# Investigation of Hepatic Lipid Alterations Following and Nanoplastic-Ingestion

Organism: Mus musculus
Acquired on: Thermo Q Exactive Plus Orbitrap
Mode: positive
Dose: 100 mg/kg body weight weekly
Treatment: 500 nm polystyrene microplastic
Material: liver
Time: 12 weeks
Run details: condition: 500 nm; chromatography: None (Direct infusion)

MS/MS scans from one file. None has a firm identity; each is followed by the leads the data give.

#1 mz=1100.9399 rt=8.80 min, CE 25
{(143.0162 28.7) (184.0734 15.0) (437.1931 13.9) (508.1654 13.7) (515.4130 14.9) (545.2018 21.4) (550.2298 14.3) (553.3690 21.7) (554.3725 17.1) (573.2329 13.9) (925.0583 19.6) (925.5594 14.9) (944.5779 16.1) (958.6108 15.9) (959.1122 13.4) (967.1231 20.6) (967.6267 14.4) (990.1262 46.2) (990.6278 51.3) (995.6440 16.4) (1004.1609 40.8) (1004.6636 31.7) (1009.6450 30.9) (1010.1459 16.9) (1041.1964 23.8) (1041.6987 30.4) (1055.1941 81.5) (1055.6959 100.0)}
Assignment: Not annotated.

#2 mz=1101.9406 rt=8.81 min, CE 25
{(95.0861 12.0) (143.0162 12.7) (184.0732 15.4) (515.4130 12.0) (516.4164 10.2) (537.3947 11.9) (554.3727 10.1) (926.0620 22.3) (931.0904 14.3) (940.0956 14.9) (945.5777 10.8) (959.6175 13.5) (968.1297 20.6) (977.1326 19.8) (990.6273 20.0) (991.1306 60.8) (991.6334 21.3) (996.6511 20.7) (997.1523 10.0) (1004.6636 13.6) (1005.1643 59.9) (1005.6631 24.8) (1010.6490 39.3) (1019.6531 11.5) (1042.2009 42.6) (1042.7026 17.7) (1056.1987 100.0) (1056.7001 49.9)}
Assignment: Low-mass fragments fit 95.0861 C7H11+.

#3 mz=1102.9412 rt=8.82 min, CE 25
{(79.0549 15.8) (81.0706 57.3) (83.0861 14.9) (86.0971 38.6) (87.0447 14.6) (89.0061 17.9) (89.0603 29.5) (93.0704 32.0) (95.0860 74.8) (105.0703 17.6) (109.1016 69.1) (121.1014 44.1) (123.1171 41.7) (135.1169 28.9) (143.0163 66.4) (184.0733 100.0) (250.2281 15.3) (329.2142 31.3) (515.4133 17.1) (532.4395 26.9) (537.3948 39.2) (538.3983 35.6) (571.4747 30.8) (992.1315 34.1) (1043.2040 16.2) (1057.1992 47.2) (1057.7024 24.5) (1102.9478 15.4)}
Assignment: Low-mass fragments fit 109.1016 C8H13+, 105.0703 C8H9+, 95.0860 C7H11+, 93.0704 C7H9+, 89.0603 C4H9O2+, 87.0447 C4H7O2+, 86.0971 C5H12N+, 83.0861 C6H11+, 81.0706 C6H9+, 79.0549 C6H7+. Possible markers: 89.0603 (polyethylene glycol unit).

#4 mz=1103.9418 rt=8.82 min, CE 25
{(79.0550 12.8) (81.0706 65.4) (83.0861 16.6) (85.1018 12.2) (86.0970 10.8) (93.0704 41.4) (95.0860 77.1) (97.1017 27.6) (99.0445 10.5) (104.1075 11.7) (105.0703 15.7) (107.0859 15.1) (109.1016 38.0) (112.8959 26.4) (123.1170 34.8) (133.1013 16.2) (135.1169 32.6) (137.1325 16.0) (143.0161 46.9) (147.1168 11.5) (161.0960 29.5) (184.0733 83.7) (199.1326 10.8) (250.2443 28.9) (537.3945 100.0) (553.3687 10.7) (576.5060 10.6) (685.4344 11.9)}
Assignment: Low-mass fragments fit 109.1016 C8H13+, 107.0859 C8H11+, 105.0703 C8H9+, 104.1075 C5H14NO+, 99.0445 C5H7O2+, 97.1017 C7H13+, 95.0860 C7H11+, 93.0704 C7H9+, 86.0970 C5H12N+, 85.1018 C6H13+, 83.0861 C6H11+, 81.0706 C6H9+, 79.0550 C6H7+.

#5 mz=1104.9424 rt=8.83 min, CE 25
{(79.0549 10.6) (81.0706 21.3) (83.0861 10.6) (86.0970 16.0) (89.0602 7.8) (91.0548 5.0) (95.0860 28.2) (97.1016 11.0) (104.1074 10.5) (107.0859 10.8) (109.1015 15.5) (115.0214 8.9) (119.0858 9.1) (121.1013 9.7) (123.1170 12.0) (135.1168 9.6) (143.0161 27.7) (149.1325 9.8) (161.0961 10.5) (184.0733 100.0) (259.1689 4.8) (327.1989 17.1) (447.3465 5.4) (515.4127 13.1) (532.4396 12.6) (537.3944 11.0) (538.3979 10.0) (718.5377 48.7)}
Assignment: Low-mass fragments fit 109.1015 C8H13+, 107.0859 C8H11+, 104.1074 C5H14NO+, 97.1016 C7H13+, 95.0860 C7H11+, 91.0548 C7H7+, 89.0602 C4H9O2+, 86.0970 C5H12N+, 83.0861 C6H11+, 81.0706 C6H9+, 79.0549 C6H7+.

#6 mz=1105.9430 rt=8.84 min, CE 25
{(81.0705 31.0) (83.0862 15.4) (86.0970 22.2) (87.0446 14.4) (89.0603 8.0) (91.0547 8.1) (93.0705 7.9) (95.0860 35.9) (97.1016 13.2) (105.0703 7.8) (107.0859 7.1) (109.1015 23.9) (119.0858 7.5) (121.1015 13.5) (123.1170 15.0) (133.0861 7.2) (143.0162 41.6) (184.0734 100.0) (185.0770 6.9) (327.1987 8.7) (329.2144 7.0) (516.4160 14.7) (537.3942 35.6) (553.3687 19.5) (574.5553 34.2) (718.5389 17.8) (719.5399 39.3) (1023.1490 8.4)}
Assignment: Low-mass fragments fit 109.1015 C8H13+, 107.0859 C8H11+, 105.0703 C8H9+, 97.1016 C7H13+, 95.0860 C7H11+, 93.0705 C7H9+, 91.0547 C7H7+, 89.0603 C4H9O2+, 87.0446 C4H7O2+, 86.0970 C5H12N+, 83.0862 C6H11+, 81.0705 C6H9+.

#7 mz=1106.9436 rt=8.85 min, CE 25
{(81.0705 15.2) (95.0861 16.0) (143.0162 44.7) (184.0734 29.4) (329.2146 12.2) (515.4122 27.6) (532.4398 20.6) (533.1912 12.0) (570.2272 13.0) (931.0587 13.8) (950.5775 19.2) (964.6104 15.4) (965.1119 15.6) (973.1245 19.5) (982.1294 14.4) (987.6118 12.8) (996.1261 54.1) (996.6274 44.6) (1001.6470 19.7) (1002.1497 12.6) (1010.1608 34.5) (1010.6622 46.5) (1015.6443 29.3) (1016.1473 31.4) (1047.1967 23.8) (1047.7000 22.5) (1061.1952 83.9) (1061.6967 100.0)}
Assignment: Low-mass fragments fit 95.0861 C7H11+, 81.0705 C6H9+.

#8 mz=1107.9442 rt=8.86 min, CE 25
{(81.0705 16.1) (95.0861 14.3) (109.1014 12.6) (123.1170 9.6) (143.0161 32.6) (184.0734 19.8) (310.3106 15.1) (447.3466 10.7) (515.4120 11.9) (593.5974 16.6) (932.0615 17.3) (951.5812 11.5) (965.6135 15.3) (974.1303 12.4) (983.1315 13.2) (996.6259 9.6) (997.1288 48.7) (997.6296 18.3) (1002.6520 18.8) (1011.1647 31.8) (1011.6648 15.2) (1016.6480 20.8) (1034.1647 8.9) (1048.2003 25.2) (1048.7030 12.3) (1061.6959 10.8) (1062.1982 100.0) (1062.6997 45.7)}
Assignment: Low-mass fragments fit 95.0861 C7H11+, 81.0705 C6H9+.

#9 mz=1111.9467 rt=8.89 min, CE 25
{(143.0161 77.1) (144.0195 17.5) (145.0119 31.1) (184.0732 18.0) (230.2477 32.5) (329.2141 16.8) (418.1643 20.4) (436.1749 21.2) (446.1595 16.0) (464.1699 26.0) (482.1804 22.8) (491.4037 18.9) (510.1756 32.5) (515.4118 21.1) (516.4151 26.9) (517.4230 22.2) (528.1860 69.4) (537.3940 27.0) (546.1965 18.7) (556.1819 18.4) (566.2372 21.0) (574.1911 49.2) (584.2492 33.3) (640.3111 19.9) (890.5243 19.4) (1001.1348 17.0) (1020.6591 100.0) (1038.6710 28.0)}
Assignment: Unknown.

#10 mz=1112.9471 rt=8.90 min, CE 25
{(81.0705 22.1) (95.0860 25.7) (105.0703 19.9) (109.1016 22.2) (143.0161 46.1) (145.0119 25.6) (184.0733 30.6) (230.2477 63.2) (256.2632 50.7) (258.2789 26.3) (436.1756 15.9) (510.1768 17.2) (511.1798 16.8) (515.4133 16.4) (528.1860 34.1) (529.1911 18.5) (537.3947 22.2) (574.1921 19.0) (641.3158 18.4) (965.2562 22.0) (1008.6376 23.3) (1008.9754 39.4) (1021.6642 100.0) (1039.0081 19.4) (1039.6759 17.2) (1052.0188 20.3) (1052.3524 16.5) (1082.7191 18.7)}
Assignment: Low-mass fragments fit 109.1016 C8H13+, 105.0703 C8H9+, 95.0860 C7H11+, 81.0705 C6H9+.

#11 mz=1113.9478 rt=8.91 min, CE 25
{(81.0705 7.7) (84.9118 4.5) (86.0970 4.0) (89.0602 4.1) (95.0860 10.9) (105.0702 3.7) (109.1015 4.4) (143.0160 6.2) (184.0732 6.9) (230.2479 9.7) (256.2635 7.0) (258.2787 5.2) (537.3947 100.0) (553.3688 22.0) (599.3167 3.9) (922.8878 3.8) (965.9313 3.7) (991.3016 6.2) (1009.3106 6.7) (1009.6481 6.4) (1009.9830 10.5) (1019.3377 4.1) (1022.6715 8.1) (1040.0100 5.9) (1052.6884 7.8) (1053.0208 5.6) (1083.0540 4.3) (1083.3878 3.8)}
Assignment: Low-mass fragments fit 95.0860 C7H11+, 81.0705 C6H9+.

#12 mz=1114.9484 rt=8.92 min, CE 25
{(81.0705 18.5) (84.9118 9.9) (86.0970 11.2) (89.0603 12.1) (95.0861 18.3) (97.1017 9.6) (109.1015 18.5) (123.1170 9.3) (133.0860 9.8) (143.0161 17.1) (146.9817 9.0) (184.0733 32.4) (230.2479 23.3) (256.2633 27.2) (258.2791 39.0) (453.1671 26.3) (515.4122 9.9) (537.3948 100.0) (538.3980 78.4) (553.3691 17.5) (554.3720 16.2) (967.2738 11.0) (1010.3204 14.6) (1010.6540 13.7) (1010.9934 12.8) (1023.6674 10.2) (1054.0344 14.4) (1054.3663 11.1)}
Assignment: Low-mass fragments fit 109.1015 C8H13+, 97.1017 C7H13+, 95.0861 C7H11+, 89.0603 C4H9O2+, 86.0970 C5H12N+, 81.0705 C6H9+.

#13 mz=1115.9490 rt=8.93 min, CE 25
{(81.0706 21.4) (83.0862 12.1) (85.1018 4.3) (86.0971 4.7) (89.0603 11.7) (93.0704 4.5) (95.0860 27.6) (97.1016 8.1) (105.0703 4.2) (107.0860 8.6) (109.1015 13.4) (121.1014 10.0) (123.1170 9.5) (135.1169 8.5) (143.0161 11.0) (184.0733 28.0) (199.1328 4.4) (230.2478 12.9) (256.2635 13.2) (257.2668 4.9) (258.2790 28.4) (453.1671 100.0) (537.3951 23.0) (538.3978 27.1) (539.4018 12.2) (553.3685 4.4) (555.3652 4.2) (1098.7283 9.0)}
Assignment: Low-mass fragments fit 109.1015 C8H13+, 107.0860 C8H11+, 97.1016 C7H13+, 95.0860 C7H11+, 89.0603 C4H9O2+, 83.0862 C6H11+, 81.0706 C6H9+.

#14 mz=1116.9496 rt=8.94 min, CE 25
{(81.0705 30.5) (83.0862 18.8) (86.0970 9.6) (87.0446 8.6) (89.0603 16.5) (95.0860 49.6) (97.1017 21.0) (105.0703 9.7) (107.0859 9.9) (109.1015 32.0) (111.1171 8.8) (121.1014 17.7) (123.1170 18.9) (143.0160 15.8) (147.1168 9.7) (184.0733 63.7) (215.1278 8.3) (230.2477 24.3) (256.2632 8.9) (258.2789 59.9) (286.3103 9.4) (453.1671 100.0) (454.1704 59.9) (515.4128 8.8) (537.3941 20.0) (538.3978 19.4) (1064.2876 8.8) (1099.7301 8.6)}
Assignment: Low-mass fragments fit 109.1015 C8H13+, 107.0859 C8H11+, 105.0703 C8H9+, 97.1017 C7H13+, 95.0860 C7H11+, 89.0603 C4H9O2+, 87.0446 C4H7O2+, 86.0970 C5H12N+, 83.0862 C6H11+, 81.0705 C6H9+. Possible markers: 89.0603 (polyethylene glycol unit).

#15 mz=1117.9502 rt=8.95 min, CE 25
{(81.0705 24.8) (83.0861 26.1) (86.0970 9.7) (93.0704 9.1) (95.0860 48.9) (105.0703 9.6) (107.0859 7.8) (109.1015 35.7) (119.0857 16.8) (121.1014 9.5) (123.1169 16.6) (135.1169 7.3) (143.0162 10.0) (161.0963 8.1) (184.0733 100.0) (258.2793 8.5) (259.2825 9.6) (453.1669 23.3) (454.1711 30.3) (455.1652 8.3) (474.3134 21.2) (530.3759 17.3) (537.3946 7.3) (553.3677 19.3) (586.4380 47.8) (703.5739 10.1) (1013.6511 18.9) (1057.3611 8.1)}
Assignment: Low-mass fragments fit 109.1015 C8H13+, 107.0859 C8H11+, 105.0703 C8H9+, 95.0860 C7H11+, 93.0704 C7H9+, 86.0970 C5H12N+, 83.0861 C6H11+, 81.0705 C6H9+.

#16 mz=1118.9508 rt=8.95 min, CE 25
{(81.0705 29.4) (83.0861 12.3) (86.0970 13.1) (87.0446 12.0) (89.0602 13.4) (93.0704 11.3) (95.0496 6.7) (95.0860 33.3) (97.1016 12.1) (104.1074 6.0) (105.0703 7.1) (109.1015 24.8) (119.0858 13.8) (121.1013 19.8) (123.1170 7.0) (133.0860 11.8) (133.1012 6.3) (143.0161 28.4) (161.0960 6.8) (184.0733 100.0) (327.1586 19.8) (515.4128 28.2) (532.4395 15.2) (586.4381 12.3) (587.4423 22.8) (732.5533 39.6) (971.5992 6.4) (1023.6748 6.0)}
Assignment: Low-mass fragments fit 109.1015 C8H13+, 105.0703 C8H9+, 104.1074 C5H14NO+, 97.1016 C7H13+, 95.0860 C7H11+, 95.0496 C6H7O+, 93.0704 C7H9+, 89.0602 C4H9O2+, 87.0446 C4H7O2+, 86.0970 C5H12N+, 83.0861 C6H11+, 81.0705 C6H9+.

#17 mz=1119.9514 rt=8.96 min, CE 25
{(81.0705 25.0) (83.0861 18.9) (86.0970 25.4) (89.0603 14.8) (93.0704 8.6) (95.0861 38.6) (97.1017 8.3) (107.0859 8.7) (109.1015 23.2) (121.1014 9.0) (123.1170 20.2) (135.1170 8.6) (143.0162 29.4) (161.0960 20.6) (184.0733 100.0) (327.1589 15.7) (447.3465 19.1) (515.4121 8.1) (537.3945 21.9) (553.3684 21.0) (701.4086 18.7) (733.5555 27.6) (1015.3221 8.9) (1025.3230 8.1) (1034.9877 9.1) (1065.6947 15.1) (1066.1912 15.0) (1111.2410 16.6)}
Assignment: Low-mass fragments fit 109.1015 C8H13+, 107.0859 C8H11+, 97.1017 C7H13+, 95.0861 C7H11+, 93.0704 C7H9+, 89.0603 C4H9O2+, 86.0970 C5H12N+, 83.0861 C6H11+, 81.0705 C6H9+.

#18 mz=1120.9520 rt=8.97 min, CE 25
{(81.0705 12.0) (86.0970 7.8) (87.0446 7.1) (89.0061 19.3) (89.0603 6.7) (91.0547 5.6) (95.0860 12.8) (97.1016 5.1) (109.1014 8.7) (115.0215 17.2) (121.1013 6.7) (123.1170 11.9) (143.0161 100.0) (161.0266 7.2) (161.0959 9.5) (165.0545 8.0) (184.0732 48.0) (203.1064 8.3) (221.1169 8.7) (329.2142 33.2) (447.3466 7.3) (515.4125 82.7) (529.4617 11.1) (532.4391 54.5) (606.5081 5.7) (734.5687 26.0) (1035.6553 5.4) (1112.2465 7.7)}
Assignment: Low-mass fragments fit 97.1016 C7H13+, 95.0860 C7H11+, 91.0547 C7H7+, 89.0603 C4H9O2+, 87.0446 C4H7O2+, 86.0970 C5H12N+, 81.0705 C6H9+.

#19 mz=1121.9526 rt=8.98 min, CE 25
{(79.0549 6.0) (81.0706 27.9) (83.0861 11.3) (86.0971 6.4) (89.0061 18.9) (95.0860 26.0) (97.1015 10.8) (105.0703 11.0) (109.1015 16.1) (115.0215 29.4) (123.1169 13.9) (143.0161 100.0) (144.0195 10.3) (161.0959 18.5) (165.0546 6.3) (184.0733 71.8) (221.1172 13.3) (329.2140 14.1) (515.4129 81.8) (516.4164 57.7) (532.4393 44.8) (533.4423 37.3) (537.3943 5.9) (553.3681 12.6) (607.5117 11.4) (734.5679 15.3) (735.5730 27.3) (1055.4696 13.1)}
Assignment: Low-mass fragments fit 109.1015 C8H13+, 105.0703 C8H9+, 97.1015 C7H13+, 95.0860 C7H11+, 86.0971 C5H12N+, 83.0861 C6H11+, 81.0706 C6H9+, 79.0549 C6H7+.
